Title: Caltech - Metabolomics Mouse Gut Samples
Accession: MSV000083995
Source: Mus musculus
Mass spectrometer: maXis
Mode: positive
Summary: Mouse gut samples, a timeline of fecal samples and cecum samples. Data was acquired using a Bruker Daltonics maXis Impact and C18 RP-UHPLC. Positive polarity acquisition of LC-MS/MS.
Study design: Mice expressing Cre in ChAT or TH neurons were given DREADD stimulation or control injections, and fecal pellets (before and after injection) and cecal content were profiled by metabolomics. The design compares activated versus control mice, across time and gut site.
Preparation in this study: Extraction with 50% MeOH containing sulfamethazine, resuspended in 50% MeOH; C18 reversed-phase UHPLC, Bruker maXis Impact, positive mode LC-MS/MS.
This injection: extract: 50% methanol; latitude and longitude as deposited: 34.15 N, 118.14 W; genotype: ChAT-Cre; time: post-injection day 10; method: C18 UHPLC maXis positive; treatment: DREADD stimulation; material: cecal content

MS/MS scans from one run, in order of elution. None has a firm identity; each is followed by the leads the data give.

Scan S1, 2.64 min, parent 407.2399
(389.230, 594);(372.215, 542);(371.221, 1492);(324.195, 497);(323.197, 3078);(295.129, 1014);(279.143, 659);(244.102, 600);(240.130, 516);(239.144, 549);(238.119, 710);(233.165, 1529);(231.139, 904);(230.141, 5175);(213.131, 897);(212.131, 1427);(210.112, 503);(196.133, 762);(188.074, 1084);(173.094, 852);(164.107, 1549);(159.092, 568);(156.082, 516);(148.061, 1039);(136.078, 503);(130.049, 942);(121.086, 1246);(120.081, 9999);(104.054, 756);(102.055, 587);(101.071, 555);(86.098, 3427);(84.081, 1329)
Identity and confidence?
Candidate ion formulas, none certain: C19H31N6O4+ 0.11. Neutral losses: 2 H2O to 371.221. Low-mass fragments fit 159.092 C10H11N2+, 156.082 C11H10N+, 120.081 C8H10N+, 102.055 C4H8NO2+, 101.071 C4H9N2O+, 86.098 C5H12N+, 84.081 C5H10N+. Possible markers: 120.081 (phenylalanine immonium), 86.098 (leucine or isoleucine immonium).

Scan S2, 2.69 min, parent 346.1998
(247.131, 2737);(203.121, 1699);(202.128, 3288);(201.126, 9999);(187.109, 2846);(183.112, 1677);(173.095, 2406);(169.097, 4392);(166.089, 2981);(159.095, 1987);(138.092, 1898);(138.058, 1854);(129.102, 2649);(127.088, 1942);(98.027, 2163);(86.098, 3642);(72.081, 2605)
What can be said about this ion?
Low-mass fragments fit 138.092 C8H12NO+, 127.088 C6H11N2O+, 72.081 C4H10N+.

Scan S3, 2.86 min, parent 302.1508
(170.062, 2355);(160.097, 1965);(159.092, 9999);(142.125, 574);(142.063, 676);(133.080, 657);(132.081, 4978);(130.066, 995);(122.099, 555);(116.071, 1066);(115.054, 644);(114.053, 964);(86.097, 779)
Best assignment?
Likely trp-pro, NC(Cc1c[nH]c2ccccc12)C(=O)N1CCCC1C(=O)O or a close isomer (C16H19N3O3, [M+H]+). Estimated probability 0.83.
Peak formulas, by exact mass: 159.092: C10H11N2+; 132.081: C9H10N+; 130.066: C9H8N+; 116.071: C5H10NO2+; 115.054: C9H7+; 86.097: C5H12N+
Ranked candidates for C16H19N3O3 [M+H]+: trp-pro, NC(Cc1c[nH]c2ccccc12)C(=O)N1CCCC1C(=O)O 0.83; something else 0.17

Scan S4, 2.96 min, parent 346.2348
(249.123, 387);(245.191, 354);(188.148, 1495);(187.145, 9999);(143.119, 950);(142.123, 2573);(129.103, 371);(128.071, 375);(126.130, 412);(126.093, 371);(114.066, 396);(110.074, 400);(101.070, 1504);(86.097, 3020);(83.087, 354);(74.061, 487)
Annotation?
Tentatively Thr-Leu-Ile, CCC(C)C(NC(=O)C(CC(C)C)NC(=O)C(N)C(C)O)C(=O)O or a related isomer (C16H31N3O5, [M+H]+). Likely class: Polypeptides. Estimated probability 0.51.
Peak formulas, by exact mass: 187.145: C9H19N2O2+; 143.119: C7H15N2O+; 142.123: C8H16NO+; 101.070: C4H9N2O+; 86.097: C5H12N+; 74.061: C3H8NO+
Ranked candidates for C16H31N3O5 [M+H]+: Thr-Ile-Leu, CCC(C)C(NC(=O)C(N)C(C)O)C(=O)NC(CC(C)C)C(=O)O 0.10; Thr-Ile-Ile, CCC(C)C(NC(=O)C(NC(=O)C(N)C(C)O)C(C)CC)C(=O)O 0.08; Thr-Leu-Ile, CCC(C)C(NC(=O)C(CC(C)C)NC(=O)C(N)C(C)O)C(=O)O 0.05; Thr-Leu-Leu, CC(C)CC(NC(=O)C(CC(C)C)NC(=O)C(N)C(C)O)C(=O)O 0.04; something else 0.73

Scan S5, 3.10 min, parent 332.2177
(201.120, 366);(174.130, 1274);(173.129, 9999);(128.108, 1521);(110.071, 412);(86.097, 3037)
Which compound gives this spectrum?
Tentatively Ser-Ile-Leu, CCC(C)C(NC(=O)C(N)CO)C(=O)NC(CC(C)C)C(=O)O or a related isomer (C15H29N3O5, [M+H]+). Likely class: Carboxylic acids and derivatives. Estimated probability 0.51.
Peak formulas, by exact mass: 173.129: C8H17N2O2+; 128.108: C7H14NO+; 110.071: C5H8N3+; 86.097: C5H12N+
Ranked candidates for C15H29N3O5 [M+H]+: Ser-Ile-Ile, CCC(C)C(NC(=O)C(NC(=O)C(N)CO)C(C)CC)C(=O)O 0.16; Ser-Ile-Leu, CCC(C)C(NC(=O)C(N)CO)C(=O)NC(CC(C)C)C(=O)O 0.10; Ser-Leu-Leu, CC(C)CC(NC(=O)C(CC(C)C)NC(=O)C(N)CO)C(=O)O 0.04; Ser-Leu-Ile, CCC(C)C(NC(=O)C(CC(C)C)NC(=O)C(N)CO)C(=O)O 0.04; something else 0.66

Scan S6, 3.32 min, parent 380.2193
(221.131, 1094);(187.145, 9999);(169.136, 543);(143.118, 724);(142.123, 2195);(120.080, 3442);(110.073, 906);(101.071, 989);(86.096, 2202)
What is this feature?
Tentatively Thr-Ile-Phe, CCC(C)C(NC(=O)C(N)C(C)O)C(=O)NC(Cc1ccccc1)C(=O)O or a related isomer (C19H29N3O5, [M+H]+). Estimated probability 0.52.
Peak formulas, by exact mass: 187.145: C9H19N2O2+; 143.118: C7H15N2O+; 142.123: C8H16NO+; 120.080: C8H10N+; 101.071: C4H9N2O+; 86.096: C5H12N+
Ranked candidates for C19H29N3O5 [M+H]+: Thr-Ile-Phe, CCC(C)C(NC(=O)C(N)C(C)O)C(=O)NC(Cc1ccccc1)C(=O)O 0.44; Thr-Leu-Phe, CC(C)CC(NC(=O)C(N)C(C)O)C(=O)NC(Cc1ccccc1)C(=O)O 0.07; something else 0.49

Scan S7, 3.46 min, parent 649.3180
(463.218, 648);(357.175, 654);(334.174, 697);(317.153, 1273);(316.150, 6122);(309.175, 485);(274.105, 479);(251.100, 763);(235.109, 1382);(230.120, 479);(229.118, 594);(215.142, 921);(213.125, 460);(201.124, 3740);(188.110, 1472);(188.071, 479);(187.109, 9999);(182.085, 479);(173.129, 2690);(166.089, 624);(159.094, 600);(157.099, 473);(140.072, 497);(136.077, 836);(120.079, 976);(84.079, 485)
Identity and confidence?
Ion C30H45N6O10+, likely [M+H]+ of C30H44N6O10; structure open. Estimated probability 0.90.
Peak formulas, by exact mass: 334.174: C12H24N5O6+; 274.105: C10H16N3O6+; 251.100: C7H15N4O6+; 235.109: C12H15N2O3+; 213.125: C10H17N2O3+; 201.124: C9H17N2O3+; 188.071: C11H10NO2+; 187.109: C8H15N2O3+; 173.129: C8H17N2O2+; 157.099: C7H13N2O2+; 136.077: C8H10NO+
Ranked candidates for C30H44N6O10 [M+H]+: CC(C)CC(NC(=O)C(N)CO)C(=O)NC(CC(=O)O)C(=O)NC(Cc1ccccc1)C(=O)N1CCCC1C(=O)NC(C)C(=O)O (in silico) 0.17; something else 0.83

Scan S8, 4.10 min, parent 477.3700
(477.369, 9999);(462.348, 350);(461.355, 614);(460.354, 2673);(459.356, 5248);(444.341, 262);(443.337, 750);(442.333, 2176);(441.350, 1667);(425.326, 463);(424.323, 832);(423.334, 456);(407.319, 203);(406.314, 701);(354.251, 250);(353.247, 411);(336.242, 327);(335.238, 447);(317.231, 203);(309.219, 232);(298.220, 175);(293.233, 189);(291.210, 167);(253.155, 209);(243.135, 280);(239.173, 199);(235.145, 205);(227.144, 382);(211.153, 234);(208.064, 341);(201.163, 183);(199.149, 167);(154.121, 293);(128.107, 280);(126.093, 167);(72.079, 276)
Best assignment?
Ion C28H49N2O4+, likely [M+H]+ of C28H48N2O4; structure open.

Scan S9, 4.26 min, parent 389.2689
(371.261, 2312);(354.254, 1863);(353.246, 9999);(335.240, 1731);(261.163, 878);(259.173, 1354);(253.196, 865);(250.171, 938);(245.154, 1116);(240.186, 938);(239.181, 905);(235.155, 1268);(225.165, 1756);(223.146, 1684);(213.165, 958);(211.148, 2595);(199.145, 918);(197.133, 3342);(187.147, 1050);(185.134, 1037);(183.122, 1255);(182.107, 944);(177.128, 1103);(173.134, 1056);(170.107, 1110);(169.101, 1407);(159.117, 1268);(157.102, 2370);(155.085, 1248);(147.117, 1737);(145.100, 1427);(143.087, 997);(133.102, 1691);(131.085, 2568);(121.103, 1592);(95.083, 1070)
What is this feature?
The ion is C24H37O4+.

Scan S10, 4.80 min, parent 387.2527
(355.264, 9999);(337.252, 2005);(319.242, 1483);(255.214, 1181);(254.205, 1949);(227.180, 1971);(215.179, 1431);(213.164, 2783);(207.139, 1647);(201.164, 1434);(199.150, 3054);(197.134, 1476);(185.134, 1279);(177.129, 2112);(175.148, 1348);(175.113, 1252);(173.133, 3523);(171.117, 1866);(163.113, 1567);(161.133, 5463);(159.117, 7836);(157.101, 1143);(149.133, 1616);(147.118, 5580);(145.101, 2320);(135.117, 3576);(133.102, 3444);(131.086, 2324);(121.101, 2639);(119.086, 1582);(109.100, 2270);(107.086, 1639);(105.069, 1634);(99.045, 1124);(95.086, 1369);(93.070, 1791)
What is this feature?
The ion is C24H35O4+. Likely class: Steroids and steroid derivatives. Estimated probability 0.99.
Peak formulas, by exact mass: 254.205: C19H26+•; 227.180: C17H23+; 213.164: C16H21+; 207.139: C13H19O2+; 201.164: C15H21+; 197.134: C15H17+; 185.134: C14H17+; 177.129: C12H17O+; 175.148: C13H19+; 175.113: C12H15O+; 173.133: C13H17+; 171.117: C13H15+; 161.133: C12H17+; 159.117: C12H15+; 157.101: C12H13+; 149.133: C11H17+; 147.118: C11H15+; 145.101: C11H13+; 135.117: C10H15+; 133.102: C10H13+; 131.086: C10H11+; 121.101: C9H13+; 119.086: C9H11+; 107.086: C8H11+; 105.069: C8H9+; 99.045: C5H7O2+; 95.086: C7H11+; 93.070: C7H9+

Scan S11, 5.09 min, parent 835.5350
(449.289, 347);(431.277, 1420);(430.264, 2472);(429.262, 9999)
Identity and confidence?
Tentative composition C48H76NaO10+. Estimated probability 0.85.

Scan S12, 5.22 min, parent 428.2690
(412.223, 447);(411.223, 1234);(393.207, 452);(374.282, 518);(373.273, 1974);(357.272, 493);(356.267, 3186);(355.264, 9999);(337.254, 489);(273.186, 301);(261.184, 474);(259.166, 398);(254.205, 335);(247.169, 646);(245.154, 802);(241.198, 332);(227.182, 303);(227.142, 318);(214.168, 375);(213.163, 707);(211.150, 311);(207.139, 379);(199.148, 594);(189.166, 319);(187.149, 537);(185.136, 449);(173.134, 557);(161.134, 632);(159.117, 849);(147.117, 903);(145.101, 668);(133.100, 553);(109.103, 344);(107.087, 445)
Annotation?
Low-mass fragments fit 173.134 C13H17+, 159.117 C12H15+, 147.117 C11H15+, 145.101 C11H13+.
